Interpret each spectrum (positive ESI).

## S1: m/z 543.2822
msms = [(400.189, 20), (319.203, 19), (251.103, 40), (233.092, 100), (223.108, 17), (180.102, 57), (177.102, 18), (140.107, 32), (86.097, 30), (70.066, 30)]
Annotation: By mass alone: 140.107 C8H14NO+, 86.097 C5H12N+, 70.066 C4H8N+. Possible markers: 86.097 (leucine or isoleucine immonium), 70.066 (proline immonium). Candidate ion formulas, none certain: C28H39N4O7+ (score 0.12, explains 100%). Elutes at 150 s.

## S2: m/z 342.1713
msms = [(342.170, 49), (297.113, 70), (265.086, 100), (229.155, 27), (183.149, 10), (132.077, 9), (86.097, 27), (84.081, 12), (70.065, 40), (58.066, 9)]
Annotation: Tentative composition C20H24NO4+. Elutes at 153 s.
Assigned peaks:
58.066 C3H8N+
70.065 C4H8N+
84.081 C5H10N+
86.097 C5H12N+
265.086 C17H13O3+ (loss of C3H11NO)
297.113 C18H17O4+ (loss of C2H7N)
342.170 precursor

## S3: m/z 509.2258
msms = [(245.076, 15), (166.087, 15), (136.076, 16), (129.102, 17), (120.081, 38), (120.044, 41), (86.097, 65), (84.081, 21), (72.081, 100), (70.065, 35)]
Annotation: C23H33N4O9+; most likely C23H32N4O9 as [M+H]+. No structure assigned. Elutes at 151 s.
Assigned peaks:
70.065 C4H8N+
72.081 C4H10N+
84.081 C5H10N+
86.097 C5H12N+
120.044 C7H6NO+
120.081 C8H10N+
129.102 C6H13N2O+
136.076 C8H10NO+
166.087 C9H12NO2+
245.076 C9H13N2O6+
Structure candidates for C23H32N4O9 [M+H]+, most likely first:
CC(C)C(NC(=O)C(CC(=O)O)NC(=O)C(N)CCC(=O)O)C(=O)NC(Cc1ccccc1)C(=O)O (in silico), p=0.17
not listed, p=0.83

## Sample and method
Organism: Homo sapiens
MS platform: Q Exactive
Sample: treatment: Rox diet; time: 14 days before diet; clinical group: rheumatoid arthritis; material: feces
Project: Pilot Data - Human Rheumatoid arthritis
